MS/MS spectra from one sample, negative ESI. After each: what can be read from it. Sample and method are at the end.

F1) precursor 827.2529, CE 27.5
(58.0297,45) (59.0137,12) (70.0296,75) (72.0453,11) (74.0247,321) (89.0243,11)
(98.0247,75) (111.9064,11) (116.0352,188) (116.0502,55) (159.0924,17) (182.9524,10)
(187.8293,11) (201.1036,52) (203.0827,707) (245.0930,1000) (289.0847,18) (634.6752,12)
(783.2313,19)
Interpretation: By mass alone: 116.0352 C4H6NO3-, 98.0247 C4H4NO2-, 74.0247 C2H4NO2-, 70.0296 C3H4NO-. Often a marker: 74.0247 (glycinate); isomers are possible.

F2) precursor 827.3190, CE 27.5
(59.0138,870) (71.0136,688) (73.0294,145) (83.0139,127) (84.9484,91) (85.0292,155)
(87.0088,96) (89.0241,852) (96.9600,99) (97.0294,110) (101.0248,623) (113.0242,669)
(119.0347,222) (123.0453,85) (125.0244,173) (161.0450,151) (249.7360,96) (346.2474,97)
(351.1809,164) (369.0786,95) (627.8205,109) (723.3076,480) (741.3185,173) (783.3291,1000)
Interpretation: Tentative composition C35H55O22-.
Peak assignments: 783.3291 = C34H55O20- loss of CO2; 741.3185 = C32H53O19- loss of C3H2O3; 723.3076 = C32H51O18-; 369.0786 = C23H13O5-; 351.1809 = C19H27O6-; 161.0450 = C6H9O5-; 125.0244 = C6H5O3-; 123.0453 = C7H7O2-; 119.0347 = C4H7O4-; 113.0242 = C5H5O3-; 101.0248 = C4H5O3-; 97.0294 = C5H5O2-; 89.0241 = C3H5O3-; 87.0088 = C3H3O3-; 85.0292 = C4H5O2-; 83.0139 = C4H3O2-; 73.0294 = C3H5O2-; 71.0136 = C3H3O2-; 59.0138 = C2H3O2-

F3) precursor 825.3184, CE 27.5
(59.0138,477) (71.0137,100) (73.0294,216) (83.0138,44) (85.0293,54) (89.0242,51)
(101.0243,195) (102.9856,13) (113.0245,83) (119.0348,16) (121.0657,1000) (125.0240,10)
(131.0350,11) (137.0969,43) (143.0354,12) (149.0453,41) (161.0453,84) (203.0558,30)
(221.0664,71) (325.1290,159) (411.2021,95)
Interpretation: By mass alone: 121.0657 C8H9O-, 113.0245 C5H5O3-, 101.0243 C4H5O3-, 89.0242 C3H5O3-, 85.0293 C4H5O2-, 73.0294 C3H5O2-, 71.0137 C3H3O2-, 59.0138 C2H3O2-.

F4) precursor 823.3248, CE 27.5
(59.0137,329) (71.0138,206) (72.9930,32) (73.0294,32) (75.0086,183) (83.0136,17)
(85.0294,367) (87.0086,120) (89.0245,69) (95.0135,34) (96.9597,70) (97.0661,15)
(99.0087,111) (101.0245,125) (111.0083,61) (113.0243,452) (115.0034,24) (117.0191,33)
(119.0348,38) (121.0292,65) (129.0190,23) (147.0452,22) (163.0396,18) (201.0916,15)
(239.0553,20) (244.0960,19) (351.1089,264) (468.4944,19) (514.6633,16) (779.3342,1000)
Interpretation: Tentative composition C36H55O21-.
Peak assignments: 779.3342 = C35H55O19- loss of CO2; 351.1089 = C17H19O8-; 121.0292 = C7H5O2-; 113.0243 = C5H5O3-; 111.0083 = C5H3O3-; 101.0245 = C4H5O3-; 99.0087 = C4H3O3-; 89.0245 = C3H5O3-; 87.0086 = C3H3O3-; 85.0294 = C4H5O2-; 75.0086 = C2H3O3-; 71.0138 = C3H3O2-; 59.0137 = C2H3O2-

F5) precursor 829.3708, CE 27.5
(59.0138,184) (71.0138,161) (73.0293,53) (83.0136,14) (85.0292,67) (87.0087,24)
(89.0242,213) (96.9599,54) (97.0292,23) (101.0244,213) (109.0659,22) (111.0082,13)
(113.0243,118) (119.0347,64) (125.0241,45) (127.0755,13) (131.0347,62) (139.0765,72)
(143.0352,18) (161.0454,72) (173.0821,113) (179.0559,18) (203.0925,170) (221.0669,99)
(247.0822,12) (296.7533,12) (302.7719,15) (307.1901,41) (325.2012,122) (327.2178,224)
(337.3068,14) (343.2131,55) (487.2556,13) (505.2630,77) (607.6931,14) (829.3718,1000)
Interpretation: By mass alone: 143.0352 C6H7O4-, 113.0243 C5H5O3-, 109.0659 C7H9O-, 101.0244 C4H5O3-, 89.0242 C3H5O3-, 87.0087 C3H3O3-, 85.0292 C4H5O2-, 83.0136 C4H3O2-, 73.0293 C3H5O2-, 71.0138 C3H3O2-, 59.0138 C2H3O2-. Often a marker: 113.0243 (hexuronic acid or hexose fragment), 89.0242 (lactate); isomers are possible.

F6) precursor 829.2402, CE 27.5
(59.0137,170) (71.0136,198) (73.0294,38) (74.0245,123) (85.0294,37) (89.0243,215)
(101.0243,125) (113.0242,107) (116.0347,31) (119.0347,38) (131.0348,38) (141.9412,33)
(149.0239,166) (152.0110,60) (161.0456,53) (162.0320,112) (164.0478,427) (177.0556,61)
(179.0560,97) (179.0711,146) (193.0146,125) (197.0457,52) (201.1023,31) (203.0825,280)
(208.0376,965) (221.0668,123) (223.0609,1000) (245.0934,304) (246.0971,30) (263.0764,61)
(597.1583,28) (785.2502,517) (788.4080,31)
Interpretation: Tentative composition C36H45O22-.
Peak assignments: 785.2502 = C35H45O20- loss of CO2; 223.0609 = C11H11O5-; 221.0668 = C8H13O7-; 208.0376 = C10H8O5-•; 197.0457 = C9H9O5-; 193.0146 = C9H5O5-; 179.0711 = C10H11O3-; 179.0560 = C6H11O6-; 177.0556 = C10H9O3-; 164.0478 = C9H8O3-•; 162.0320 = C9H6O3-•; 161.0456 = C6H9O5-; 149.0239 = C8H5O3-; 113.0242 = C5H5O3-; 101.0243 = C4H5O3-; 89.0243 = C3H5O3-; 71.0136 = C3H3O2-; 59.0137 = C2H3O2-

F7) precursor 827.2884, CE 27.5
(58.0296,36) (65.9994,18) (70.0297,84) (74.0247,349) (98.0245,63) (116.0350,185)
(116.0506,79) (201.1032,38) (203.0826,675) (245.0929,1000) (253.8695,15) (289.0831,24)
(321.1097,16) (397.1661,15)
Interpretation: By mass alone: 116.0506 C8H6N-, 116.0350 C4H6NO3-, 98.0245 C4H4NO2-, 74.0247 C2H4NO2-, 70.0297 C3H4NO-. Often a marker: 74.0247 (glycinate); isomers are possible.

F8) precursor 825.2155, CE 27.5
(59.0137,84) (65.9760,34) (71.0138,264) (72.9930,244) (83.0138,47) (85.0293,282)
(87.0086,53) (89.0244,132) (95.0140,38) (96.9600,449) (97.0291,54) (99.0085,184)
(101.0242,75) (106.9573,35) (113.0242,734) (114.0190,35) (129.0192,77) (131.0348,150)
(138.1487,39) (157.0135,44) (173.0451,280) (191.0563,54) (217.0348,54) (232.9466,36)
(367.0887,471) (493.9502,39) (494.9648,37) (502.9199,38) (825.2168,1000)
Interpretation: Tentative composition C29H45O27-. Likely class: Organooxygen compounds.
Peak assignments: 825.2168 = C29H45O27- precursor; 367.0887 = C13H19O12-; 191.0563 = C7H11O6-; 173.0451 = C7H9O5-; 131.0348 = C5H7O4-; 129.0192 = C5H5O4-; 113.0242 = C5H5O3-; 101.0242 = C4H5O3-; 99.0085 = C4H3O3-; 97.0291 = C5H5O2-; 95.0140 = C5H3O2-; 89.0244 = C3H5O3-; 87.0086 = C3H3O3-; 85.0293 = C4H5O2-; 83.0138 = C4H3O2-; 72.9930 = C2HO3-; 71.0138 = C3H3O2-; 59.0137 = C2H3O2-

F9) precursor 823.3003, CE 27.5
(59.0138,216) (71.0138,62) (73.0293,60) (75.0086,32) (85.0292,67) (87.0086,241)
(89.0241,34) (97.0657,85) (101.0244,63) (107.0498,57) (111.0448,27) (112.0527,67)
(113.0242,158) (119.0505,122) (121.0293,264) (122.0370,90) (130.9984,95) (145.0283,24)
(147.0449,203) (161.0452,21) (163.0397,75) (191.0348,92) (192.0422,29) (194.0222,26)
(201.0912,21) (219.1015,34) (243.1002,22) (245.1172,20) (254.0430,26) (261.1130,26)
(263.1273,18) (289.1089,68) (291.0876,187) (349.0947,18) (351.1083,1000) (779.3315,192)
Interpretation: By mass alone: 113.0242 C5H5O3-, 101.0244 C4H5O3-, 97.0657 C6H9O-, 87.0086 C3H3O3-, 85.0292 C4H5O2-, 73.0293 C3H5O2-, 71.0138 C3H3O2-, 59.0138 C2H3O2-. Often a marker: 113.0242 (hexuronic acid or hexose fragment); isomers are possible.

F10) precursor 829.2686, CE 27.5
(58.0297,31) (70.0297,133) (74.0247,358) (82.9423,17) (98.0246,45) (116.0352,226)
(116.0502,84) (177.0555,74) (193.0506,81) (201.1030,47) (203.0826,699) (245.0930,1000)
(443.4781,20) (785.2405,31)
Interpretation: By mass alone: 116.0352 C4H6NO3-, 74.0247 C2H4NO2-, 70.0297 C3H4NO-. Often a marker: 74.0247 (glycinate); isomers are possible.

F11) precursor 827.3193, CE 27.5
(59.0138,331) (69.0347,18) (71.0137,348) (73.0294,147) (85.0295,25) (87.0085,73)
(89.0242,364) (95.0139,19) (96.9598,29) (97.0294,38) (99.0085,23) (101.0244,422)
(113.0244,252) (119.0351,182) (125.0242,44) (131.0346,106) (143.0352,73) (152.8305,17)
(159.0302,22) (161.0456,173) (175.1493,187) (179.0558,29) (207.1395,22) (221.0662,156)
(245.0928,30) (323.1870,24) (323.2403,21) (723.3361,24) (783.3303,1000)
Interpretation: Tentative composition C35H55O22-.
Peak assignments: 783.3303 = C34H55O20- loss of CO2; 221.0662 = C8H13O7-; 175.1493 = C13H19-; 161.0456 = C6H9O5-; 143.0352 = C6H7O4-; 131.0346 = C5H7O4-; 125.0242 = C6H5O3-; 119.0351 = C4H7O4-; 113.0244 = C5H5O3-; 101.0244 = C4H5O3-; 89.0242 = C3H5O3-; 87.0085 = C3H3O3-; 73.0294 = C3H5O2-; 71.0137 = C3H3O2-; 59.0138 = C2H3O2-

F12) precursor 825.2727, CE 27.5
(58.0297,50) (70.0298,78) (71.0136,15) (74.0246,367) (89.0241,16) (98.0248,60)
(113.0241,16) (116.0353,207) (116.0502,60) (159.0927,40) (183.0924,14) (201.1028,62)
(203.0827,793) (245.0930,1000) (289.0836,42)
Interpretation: By mass alone: 116.0353 C4H6NO3-, 98.0248 C4H4NO2-, 74.0246 C2H4NO2-, 70.0298 C3H4NO-. Often a marker: 74.0246 (glycinate); isomers are possible.

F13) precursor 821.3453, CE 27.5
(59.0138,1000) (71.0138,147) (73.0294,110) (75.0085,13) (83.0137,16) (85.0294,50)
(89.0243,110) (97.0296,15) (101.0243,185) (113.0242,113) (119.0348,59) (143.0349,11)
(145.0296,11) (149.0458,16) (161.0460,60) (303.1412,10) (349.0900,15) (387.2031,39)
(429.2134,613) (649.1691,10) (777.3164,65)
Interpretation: By mass alone: 161.0460 C6H9O5-, 113.0242 C5H5O3-, 101.0243 C4H5O3-, 89.0243 C3H5O3-, 73.0294 C3H5O2-, 71.0138 C3H3O2-, 59.0138 C2H3O2-.

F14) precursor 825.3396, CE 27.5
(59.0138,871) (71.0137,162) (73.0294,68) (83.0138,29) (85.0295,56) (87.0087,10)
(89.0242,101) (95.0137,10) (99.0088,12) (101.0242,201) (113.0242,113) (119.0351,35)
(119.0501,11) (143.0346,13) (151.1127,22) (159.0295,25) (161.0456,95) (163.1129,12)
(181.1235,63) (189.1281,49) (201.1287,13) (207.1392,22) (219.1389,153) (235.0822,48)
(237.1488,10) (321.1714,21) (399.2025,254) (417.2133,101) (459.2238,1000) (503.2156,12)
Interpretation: By mass alone: 113.0242 C5H5O3-, 101.0242 C4H5O3-, 89.0242 C3H5O3-, 85.0295 C4H5O2-, 73.0294 C3H5O2-, 71.0137 C3H3O2-, 59.0138 C2H3O2-.

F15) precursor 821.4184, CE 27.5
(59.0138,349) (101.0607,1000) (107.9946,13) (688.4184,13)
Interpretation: Ion C39H65O18-, likely [M+CH3COO]- of C37H62O16; structure open.
Peak assignments: 101.0607 = C5H9O2-; 59.0138 = C2H3O2-
Chance of each structure for C37H62O16 [M+CH3COO]-: 0.10 CC(C)CC(=O)OC1C(CO)OC(OC2(CO)OC(CO)C(OC(=O)CC(C)C)C2OC(=O)CC(C)C)C(OC(=O)CC(C)C)C1OC(=O)CC(C)C; 0.90 not listed

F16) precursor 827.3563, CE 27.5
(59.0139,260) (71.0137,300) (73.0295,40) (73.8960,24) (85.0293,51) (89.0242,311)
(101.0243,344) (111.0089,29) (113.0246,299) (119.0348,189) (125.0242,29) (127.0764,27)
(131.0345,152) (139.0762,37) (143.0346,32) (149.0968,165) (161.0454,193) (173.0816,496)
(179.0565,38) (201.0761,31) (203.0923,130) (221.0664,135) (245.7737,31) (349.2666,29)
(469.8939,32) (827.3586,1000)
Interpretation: Tentative composition C36H59O21-.
Peak assignments: 827.3586 = C36H59O21- precursor; 221.0664 = C8H13O7-; 203.0923 = C9H15O5-; 179.0565 = C6H11O6-; 173.0816 = C8H13O4-; 161.0454 = C6H9O5-; 149.0968 = C10H13O-; 143.0346 = C6H7O4-; 139.0762 = C8H11O2-; 131.0345 = C5H7O4-; 127.0764 = C7H11O2-; 125.0242 = C6H5O3-; 119.0348 = C4H7O4-; 113.0246 = C5H5O3-; 111.0089 = C5H3O3-; 101.0243 = C4H5O3-; 89.0242 = C3H5O3-; 85.0293 = C4H5O2-; 73.0295 = C3H5O2-; 71.0137 = C3H3O2-; 59.0139 = C2H3O2-

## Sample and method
Species named by the depositors: Selaginella moellendorffii
MS platform: Q Exactive
Project: Reference metabolome of Selaginella moellendorffii, several tissues, redundant spectra removed
